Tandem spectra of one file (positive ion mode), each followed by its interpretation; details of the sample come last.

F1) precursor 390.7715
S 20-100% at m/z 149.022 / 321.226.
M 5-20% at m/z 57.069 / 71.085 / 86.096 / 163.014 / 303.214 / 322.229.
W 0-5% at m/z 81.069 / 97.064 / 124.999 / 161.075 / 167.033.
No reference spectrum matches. No confident formula. Low-mass fragments fit 86.096 C5H12N+, 71.085 C5H11+, 57.069 C4H9+. Retention time: 12.7 min.

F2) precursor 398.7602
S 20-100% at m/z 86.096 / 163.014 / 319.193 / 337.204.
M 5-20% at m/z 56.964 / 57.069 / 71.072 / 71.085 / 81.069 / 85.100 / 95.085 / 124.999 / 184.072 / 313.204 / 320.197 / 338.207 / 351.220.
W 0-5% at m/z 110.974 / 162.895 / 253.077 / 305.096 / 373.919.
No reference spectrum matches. No confident formula. Low-mass fragments fit 95.085 C7H11+, 86.096 C5H12N+, 81.069 C6H9+, 71.085 C5H11+, 57.069 C4H9+. Retention time: 12.8 min.

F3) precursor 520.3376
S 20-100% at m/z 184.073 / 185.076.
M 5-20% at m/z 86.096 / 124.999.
Likely the lipid LPC 18:2 (C26H50NO7P, [M+H]+). Retention time: 13.0 min.
Peaks:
  m/z 86.096 C5H12N+
  m/z 124.999 C2H6O4P+
  m/z 184.073 C5H15NO4P+

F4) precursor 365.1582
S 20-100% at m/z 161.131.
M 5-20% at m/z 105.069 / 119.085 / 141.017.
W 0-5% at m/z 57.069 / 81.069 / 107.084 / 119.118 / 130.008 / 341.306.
Ion C19H25O7+, likely [M+H]+ of C19H24O7; structure open. Retention time: 12.6 min.
Peaks:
  m/z 57.069 C4H9+
  m/z 105.069 C8H9+
  m/z 119.085 C9H11+
  m/z 141.017 C6H5O4+
  m/z 161.131 C12H17+
Candidates, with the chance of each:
  CC(C)Cc1ccc(C(C)C(=O)OCC(O)C2OC(=O)C(O)=C2O)cc1 as [M+H]+ 0.25
  CC(C)Cc1ccc(C(C)C(=O)OC2OC(C(=O)O)C(O)C(O)C2O)cc1 as [M+H-H2O]+ 0.18
  CC(C)Cc1ccc(C(C)C(=O)OC2C(=O)C(=O)OC2C(O)CO)cc1 as [M+H]+ 0.07
  something else 0.50

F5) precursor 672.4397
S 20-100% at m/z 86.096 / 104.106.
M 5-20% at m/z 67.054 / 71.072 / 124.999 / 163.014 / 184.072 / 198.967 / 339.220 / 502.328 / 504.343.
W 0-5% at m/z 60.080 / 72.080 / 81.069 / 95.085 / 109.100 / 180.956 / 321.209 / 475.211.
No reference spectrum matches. No confident formula. Low-mass fragments fit 104.106 C5H14NO+, 86.096 C5H12N+, 67.054 C5H7+. Retention time: 13.3 min.

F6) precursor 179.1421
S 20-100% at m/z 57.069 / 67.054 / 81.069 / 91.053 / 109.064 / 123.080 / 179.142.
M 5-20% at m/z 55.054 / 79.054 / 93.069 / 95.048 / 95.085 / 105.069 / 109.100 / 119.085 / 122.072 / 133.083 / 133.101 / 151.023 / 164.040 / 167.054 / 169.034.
Ion C12H19O+, likely [M+H]+ of C12H18O; structure open. Retention time: 12.9 min.
Peaks:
  m/z 55.054 C4H7+
  m/z 57.069 C4H9+
  m/z 67.054 C5H7+
  m/z 79.054 C6H7+
  m/z 81.069 C6H9+
  m/z 91.053 C7H7+
  m/z 93.069 C7H9+
  m/z 95.048 C6H7O+
  m/z 95.085 C7H11+
  m/z 105.069 C8H9+
  m/z 109.064 C7H9O+
  m/z 109.100 C8H13+
  m/z 119.085 C9H11+
  m/z 122.072 C8H10O+•
  m/z 123.080 C8H11O+
  m/z 133.101 C10H13+
  m/z 179.142 C12H19O+ (precursor)

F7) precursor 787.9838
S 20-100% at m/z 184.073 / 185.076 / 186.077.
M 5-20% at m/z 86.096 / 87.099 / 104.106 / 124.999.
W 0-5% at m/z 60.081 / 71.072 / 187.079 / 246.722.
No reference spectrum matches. No confident formula. Low-mass fragments fit 104.106 C5H14NO+, 86.096 C5H12N+. Retention time: 13.2 min.

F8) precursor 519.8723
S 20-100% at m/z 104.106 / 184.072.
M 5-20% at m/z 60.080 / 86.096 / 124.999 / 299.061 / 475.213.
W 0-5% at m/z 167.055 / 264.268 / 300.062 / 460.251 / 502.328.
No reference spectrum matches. No confident formula. Low-mass fragments fit 104.106 C5H14NO+, 86.096 C5H12N+, 60.080 C3H10N+. Retention time: 13.3 min.

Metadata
Organism: Homo sapiens
MS platform: Orbitrap Fusion Lumos
Sample: extract: cold ethanol protein precipitation; group: suite 2 material A; method: C18 HSS T3, positive mode; material: plasma (NIST RM 8231 suite)
Project: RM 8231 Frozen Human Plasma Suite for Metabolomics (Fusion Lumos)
